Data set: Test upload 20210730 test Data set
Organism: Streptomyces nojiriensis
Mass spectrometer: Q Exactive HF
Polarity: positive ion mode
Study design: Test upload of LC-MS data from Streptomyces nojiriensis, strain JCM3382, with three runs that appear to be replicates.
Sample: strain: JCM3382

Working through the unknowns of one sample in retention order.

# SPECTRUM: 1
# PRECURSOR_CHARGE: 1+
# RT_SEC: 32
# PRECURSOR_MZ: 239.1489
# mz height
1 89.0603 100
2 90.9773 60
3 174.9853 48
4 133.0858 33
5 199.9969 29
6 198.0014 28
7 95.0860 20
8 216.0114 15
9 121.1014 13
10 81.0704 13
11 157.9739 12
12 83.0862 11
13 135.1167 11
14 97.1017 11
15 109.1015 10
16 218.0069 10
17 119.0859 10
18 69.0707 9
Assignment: Tentative composition C10H23O6+.

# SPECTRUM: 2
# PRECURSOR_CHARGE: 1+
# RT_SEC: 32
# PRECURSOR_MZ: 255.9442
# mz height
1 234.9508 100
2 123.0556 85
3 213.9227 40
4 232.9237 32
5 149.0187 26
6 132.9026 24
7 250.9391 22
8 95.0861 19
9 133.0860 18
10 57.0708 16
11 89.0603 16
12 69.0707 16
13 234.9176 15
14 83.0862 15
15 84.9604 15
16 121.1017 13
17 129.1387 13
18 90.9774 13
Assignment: Not annotated.

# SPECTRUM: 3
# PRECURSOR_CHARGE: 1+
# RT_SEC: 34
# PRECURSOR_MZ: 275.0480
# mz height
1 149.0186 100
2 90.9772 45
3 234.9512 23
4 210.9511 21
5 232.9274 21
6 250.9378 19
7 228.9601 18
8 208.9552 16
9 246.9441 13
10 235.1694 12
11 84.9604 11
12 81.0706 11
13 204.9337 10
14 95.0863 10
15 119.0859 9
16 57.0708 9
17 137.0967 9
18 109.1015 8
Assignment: Reads as inorganic or metal-containing ion.

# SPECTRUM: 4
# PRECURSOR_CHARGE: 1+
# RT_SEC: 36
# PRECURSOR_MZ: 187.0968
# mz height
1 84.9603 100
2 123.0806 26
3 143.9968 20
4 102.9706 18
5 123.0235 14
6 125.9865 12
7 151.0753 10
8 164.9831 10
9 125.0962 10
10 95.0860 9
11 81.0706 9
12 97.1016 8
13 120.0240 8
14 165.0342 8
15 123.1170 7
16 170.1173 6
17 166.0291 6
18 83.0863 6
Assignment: C9H15O4+; most likely C9H14O4 as [M+H]+. No structure assigned. Much of the strong signal is not assigned to this ion.

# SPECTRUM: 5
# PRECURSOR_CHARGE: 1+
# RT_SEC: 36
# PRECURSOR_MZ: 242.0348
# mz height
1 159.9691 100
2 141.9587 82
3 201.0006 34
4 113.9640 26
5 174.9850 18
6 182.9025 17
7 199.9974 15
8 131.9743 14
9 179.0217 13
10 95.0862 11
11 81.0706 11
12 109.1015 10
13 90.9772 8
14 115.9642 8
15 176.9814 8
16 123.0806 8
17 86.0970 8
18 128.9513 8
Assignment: Reads as inorganic or metal-containing ion.

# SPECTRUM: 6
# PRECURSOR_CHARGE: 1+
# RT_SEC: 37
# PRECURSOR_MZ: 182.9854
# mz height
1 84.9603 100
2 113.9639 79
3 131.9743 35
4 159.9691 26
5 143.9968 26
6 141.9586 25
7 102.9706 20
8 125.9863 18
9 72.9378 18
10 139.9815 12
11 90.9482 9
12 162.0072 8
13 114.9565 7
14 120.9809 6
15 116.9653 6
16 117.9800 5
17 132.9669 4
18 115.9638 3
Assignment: Reads as inorganic or metal-containing ion.

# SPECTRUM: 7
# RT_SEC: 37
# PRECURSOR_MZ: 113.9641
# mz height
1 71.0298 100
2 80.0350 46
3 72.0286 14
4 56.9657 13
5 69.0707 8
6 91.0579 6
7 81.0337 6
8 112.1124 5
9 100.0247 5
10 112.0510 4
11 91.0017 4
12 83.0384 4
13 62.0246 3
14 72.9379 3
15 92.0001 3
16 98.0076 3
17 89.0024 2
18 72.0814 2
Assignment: No confident match or formula.

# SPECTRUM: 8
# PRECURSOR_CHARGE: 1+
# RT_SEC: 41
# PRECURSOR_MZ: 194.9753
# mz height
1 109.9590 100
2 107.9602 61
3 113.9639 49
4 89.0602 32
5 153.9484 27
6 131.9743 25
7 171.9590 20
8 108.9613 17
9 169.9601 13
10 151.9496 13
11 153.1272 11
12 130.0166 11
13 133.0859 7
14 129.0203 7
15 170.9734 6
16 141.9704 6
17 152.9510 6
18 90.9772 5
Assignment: Reads as inorganic or metal-containing ion.

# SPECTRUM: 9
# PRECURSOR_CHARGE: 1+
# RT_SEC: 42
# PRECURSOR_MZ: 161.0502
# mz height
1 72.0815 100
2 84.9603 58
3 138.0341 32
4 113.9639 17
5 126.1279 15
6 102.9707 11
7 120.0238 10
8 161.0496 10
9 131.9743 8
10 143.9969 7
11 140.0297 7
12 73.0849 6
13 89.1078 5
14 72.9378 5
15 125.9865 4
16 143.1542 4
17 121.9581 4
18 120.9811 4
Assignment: Unassigned.

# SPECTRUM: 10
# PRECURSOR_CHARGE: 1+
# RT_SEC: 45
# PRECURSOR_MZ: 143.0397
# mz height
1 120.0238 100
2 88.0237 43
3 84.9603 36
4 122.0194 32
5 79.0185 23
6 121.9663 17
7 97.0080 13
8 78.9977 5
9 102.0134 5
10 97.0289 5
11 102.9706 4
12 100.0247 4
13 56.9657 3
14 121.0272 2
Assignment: Not annotated.

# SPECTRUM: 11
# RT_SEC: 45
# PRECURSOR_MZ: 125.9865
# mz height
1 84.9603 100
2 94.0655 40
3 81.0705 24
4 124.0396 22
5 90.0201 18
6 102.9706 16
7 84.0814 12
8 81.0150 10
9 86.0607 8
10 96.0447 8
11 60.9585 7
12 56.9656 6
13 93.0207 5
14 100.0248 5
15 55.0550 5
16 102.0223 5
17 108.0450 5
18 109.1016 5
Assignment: No annotation.

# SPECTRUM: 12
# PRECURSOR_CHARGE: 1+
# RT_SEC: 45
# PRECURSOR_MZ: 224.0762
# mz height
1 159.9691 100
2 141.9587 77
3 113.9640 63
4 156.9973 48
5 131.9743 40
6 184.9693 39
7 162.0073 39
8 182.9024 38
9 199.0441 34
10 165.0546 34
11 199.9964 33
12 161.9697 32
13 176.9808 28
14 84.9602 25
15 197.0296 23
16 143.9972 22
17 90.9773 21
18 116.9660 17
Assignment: Unknown.

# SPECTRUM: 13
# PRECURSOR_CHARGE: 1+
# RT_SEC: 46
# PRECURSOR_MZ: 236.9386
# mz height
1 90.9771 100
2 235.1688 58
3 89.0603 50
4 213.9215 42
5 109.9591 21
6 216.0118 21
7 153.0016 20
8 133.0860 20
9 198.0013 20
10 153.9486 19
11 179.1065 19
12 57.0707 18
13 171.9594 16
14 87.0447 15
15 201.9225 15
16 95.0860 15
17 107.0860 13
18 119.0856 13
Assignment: No confident match or formula.

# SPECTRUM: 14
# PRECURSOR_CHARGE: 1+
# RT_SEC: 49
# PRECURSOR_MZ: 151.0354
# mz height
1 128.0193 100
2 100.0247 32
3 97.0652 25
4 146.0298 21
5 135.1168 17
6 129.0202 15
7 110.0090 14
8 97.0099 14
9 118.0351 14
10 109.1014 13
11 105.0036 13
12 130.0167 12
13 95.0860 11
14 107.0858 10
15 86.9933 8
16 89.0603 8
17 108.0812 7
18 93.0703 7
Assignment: Unassigned.

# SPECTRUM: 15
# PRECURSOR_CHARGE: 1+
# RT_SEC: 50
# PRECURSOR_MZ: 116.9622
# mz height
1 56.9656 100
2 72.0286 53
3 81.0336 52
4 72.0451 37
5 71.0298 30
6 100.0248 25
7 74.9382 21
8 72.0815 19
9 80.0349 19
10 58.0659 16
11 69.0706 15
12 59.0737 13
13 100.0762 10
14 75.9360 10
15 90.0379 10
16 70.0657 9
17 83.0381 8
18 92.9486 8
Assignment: Unknown.
